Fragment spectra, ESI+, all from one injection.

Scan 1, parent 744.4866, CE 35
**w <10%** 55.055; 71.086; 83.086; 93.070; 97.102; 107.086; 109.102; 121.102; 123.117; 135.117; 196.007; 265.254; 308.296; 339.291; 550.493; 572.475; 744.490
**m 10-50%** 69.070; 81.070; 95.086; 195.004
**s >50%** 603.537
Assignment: Ion formula C38H73NaO10P+; adduct and structure open. The selected precursor is its M+1 isotope peak. The spectrum may be mixed. RT 639 s.

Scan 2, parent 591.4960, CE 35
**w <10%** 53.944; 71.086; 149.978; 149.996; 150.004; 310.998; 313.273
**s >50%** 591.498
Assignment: Ion formula C35H68NaO5+; adduct and structure open. This ion alone may not settle the call. RT 607 s.

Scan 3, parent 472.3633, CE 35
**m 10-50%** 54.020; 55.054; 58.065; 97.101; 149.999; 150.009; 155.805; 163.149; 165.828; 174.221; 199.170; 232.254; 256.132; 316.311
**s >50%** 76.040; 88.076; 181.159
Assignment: Candidate ion formulas, none certain: C26H50NO6+ (score 0.78, explains 61%). Top candidate: [M+H]+ of C26H49NO6. Assuming C26H50NO6+: fragment formulas: 199.170 C12H23O2+, 181.159 C12H21O+, 163.149 C12H19+, 97.101 C7H13+, 88.076 C4H10NO+, 76.040 C2H6NO2+, 58.065 C3H8N+, 55.054 C4H7+. RT 630 s.

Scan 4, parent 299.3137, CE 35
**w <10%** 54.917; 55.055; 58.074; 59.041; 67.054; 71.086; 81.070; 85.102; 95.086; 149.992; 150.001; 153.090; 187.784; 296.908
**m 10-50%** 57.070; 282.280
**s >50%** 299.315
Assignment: Ion formula C19H40NO+; adduct and structure open. The selected precursor is its M+1 isotope peak. RT 614 s.

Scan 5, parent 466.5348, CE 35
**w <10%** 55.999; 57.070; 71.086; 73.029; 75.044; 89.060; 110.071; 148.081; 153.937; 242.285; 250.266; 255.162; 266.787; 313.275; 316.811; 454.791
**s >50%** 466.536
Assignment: Ion formula probably C32H68N+. RT 628 s.

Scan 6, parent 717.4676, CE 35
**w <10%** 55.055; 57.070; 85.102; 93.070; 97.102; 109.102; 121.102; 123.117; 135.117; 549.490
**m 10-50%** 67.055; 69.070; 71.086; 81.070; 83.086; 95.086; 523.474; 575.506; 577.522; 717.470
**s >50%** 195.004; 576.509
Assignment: Ion formula probably C36H71NaO10P+. RT 635 s.
Assigned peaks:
55.055 C4H7+
57.070 C4H9+
67.055 C5H7+
69.070 C5H9+
71.086 C5H11+
81.070 C6H9+
83.086 C6H11+
85.102 C6H13+
95.086 C7H11+
97.102 C7H13+
109.102 C8H13+
121.102 C9H13+
135.117 C10H15+
195.004 C3H9NaO6P+
717.470 C36H71NaO10P+ precursor

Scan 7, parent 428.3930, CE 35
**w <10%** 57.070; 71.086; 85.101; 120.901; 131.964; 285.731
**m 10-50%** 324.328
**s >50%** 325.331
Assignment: Ion formula C25H51N2O3+; adduct and structure open. The selected precursor is its M+1 isotope peak. RT 687 s.

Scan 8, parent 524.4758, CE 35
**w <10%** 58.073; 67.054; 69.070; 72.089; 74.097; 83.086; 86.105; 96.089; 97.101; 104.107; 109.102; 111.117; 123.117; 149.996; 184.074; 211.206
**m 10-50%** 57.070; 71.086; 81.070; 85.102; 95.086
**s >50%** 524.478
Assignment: Ion formula probably C33H63O4+. RT 662 s.

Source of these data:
Organism or sample type: Vibrio cholerae
MS platform: Thermo Fusion Orbitrap
Study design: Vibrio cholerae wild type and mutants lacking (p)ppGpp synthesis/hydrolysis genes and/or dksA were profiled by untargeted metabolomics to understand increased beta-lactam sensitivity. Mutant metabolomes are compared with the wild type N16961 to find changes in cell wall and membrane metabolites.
Sample: method: rp pos; material: bacterial cells; strain: N16961 background; factor: mutanat; sample source: Bacterial origin
Data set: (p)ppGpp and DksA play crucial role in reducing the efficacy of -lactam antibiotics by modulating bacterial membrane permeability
